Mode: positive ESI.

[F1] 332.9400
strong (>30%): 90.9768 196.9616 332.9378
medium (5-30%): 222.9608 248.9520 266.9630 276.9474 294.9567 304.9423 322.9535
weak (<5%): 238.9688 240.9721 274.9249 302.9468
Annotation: Likely inorganic or metal-containing ion. Elutes at 34 s.

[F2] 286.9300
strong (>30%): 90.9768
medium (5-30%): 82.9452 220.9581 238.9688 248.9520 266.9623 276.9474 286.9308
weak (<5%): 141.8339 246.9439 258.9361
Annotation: Likely inorganic or metal-containing ion. Elutes at 34 s.

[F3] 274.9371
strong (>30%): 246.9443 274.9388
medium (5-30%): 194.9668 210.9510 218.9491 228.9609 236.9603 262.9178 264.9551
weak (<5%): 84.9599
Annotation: Likely inorganic or metal-containing ion. Elutes at 36 s.

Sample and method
Instrument: Q-Exactive
This injection: run type: blank
Project: Pseudonitzschia Metabolomes
Repository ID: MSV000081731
